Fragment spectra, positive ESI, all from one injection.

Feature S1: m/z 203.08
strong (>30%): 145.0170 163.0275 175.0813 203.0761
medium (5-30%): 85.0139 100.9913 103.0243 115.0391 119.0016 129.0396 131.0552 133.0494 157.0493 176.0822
Small ions: 157.0493 C7H9O4+, 133.0494 C5H9O4+. Observed at 2127 s.

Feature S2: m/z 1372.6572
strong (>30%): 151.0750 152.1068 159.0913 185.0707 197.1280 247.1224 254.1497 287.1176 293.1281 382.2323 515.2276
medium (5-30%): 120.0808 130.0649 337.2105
Small ions: 159.0913 C10H11N2+, 152.1068 C9H14NO+, 130.0649 C9H8N+, 120.0808 C8H10N+. Commonly read as 159.0913 (tryptophan immonium), 130.0649 (indole methylene), 120.0808 (phenylalanine immonium), though other structures fit. Observed at 2128 s.

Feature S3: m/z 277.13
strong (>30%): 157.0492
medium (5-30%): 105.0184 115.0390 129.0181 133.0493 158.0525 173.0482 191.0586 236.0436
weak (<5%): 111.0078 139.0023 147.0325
Small ions: 129.0181 C5H5O4+, 115.0390 C5H7O3+, 105.0184 C3H5O4+. Observed at 2129 s.

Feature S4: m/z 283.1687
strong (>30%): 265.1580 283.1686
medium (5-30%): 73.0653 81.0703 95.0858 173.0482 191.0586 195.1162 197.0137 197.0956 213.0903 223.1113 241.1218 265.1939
Small ions: 95.0858 C7H11+. Observed at 2129 s.

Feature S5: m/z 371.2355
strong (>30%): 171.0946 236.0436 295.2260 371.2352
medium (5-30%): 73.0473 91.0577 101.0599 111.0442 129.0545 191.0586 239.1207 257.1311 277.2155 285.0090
Small ions: 129.0545 C6H9O3+, 111.0442 C6H7O2+, 101.0599 C5H9O2+. Observed at 2130 s.

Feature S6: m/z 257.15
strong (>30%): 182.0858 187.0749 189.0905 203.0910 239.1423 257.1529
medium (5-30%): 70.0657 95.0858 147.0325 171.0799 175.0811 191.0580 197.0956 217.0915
Small ions: 95.0858 C7H11+. Observed at 2131 s.

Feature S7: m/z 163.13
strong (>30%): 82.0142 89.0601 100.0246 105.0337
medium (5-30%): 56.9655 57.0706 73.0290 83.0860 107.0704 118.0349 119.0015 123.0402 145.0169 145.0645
Small ions: 89.0601 C4H9O2+. Commonly read as 89.0601 (polyethylene glycol unit), though other structures fit. Observed at 2131 s.

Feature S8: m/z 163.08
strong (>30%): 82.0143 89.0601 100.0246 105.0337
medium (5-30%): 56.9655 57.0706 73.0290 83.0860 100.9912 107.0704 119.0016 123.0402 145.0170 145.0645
Small ions: 89.0601 C4H9O2+. Commonly read as 89.0601 (polyethylene glycol unit), though other structures fit. Observed at 2131 s.

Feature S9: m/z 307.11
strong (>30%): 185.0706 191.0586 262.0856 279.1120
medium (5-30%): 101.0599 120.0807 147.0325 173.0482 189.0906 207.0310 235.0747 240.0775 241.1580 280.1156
Small ions: 120.0807 C8H10N+, 101.0599 C5H9O2+. Commonly read as 120.0807 (phenylalanine immonium), though other structures fit. Observed at 2132 s.

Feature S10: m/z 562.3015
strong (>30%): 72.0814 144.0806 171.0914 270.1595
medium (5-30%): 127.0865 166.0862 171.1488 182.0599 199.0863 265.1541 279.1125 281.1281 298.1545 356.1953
Small ions: 171.1488 C9H19N2O+, 171.0914 C11H11N2+, 166.0862 C9H12NO2+, 144.0806 C10H10N+, 127.0865 C6H11N2O+. Observed at 2132 s.

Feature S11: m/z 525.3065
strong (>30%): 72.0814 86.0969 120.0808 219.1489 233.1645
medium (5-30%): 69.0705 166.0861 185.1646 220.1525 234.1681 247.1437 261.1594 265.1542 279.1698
Small ions: 166.0861 C9H12NO2+, 120.0808 C8H10N+. Commonly read as 120.0808 (phenylalanine immonium), though other structures fit. Observed at 2133 s.

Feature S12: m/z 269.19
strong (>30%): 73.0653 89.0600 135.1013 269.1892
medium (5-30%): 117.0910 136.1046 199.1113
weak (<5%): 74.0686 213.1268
Possibly a dimer of the ion at 135.1013. Small ions: 135.1013 C6H15O3+. Observed at 2133 s.

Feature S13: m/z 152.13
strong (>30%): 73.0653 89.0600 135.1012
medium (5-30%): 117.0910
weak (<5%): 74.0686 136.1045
No confident match or formula. Observed at 2134 s.

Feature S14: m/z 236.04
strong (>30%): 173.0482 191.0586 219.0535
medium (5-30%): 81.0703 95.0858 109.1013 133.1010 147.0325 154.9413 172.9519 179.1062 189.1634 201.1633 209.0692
No confident match or formula. Observed at 2135 s.

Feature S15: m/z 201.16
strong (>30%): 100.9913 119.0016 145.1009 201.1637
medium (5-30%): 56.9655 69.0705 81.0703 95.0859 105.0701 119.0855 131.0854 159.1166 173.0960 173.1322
Small ions: 95.0859 C7H11+. Observed at 2136 s.

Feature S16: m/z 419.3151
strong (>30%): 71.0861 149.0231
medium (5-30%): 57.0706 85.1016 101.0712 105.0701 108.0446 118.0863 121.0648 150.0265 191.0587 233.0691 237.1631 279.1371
Small ions: 121.0648 C8H9O+, 118.0863 C5H12NO2+, 108.0446 C6H6NO+, 105.0701 C8H9+, 101.0712 C4H9N2O+. Observed at 2137 s.

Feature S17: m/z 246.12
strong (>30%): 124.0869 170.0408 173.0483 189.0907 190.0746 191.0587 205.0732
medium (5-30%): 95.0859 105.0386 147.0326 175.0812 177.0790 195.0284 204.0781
Small ions: 124.0869 C6H10N3+, 95.0859 C7H11+. Observed at 2138 s.

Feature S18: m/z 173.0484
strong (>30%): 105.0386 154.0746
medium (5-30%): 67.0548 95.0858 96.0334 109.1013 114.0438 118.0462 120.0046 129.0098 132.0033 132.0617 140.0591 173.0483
No annotation. Observed at 2141 s.

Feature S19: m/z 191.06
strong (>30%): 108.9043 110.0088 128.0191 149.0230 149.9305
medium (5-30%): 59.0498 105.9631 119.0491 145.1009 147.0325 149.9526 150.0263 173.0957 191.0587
Not annotated. Observed at 2142 s.

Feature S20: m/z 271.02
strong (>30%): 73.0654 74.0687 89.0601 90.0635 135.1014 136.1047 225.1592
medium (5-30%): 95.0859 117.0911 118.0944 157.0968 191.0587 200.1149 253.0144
Unassigned. Observed at 2143 s.

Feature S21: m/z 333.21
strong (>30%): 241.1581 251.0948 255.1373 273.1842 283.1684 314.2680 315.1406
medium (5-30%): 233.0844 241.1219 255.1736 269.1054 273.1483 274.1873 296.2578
Unknown. Observed at 2145 s.

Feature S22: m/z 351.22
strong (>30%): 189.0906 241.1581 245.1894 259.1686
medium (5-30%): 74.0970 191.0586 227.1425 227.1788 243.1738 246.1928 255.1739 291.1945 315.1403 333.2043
Not annotated. Observed at 2145 s.

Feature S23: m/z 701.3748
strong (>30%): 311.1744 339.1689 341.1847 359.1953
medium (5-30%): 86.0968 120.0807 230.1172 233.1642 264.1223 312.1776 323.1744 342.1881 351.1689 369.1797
Small ions: 120.0807 C8H10N+. Observed at 2148 s.

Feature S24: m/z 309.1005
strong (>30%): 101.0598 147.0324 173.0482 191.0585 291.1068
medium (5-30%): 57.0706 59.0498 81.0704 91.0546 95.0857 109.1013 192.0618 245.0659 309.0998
Small ions: 109.1013 C8H13+, 101.0598 C5H9O2+, 95.0857 C7H11+. Observed at 2152 s.

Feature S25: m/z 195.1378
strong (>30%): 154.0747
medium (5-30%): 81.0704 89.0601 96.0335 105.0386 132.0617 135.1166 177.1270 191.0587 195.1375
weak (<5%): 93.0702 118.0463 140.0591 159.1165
Small ions: 135.1166 C10H15+, 89.0601 C4H9O2+. Observed at 2155 s.

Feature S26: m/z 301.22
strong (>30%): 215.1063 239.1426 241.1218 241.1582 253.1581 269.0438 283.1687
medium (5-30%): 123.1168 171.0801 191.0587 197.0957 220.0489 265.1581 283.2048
Likely calcium adduct ion: CaC17H34Na+. Observed at 2156 s.

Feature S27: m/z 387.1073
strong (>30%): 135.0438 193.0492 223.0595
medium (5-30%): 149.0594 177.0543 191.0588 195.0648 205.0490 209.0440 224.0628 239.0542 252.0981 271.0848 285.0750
No confident match or formula. Observed at 2156 s.

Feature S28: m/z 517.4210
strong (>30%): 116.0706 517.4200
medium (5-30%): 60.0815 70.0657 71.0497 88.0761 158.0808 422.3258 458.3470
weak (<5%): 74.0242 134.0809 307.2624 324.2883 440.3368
Small ions: 158.0808 C7H12NO3+, 134.0809 C5H12NO3+, 116.0706 C5H10NO2+, 88.0761 C4H10NO+. Observed at 2157 s.

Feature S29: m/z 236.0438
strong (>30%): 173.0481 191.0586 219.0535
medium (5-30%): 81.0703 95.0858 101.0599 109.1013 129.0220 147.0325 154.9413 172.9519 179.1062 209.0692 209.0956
Small ions: 101.0599 C5H9O2+. Observed at 2157 s.

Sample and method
Species: Aspergillus wentii
MS platform: Q Exactive
Data set: FAC-MS A terreus
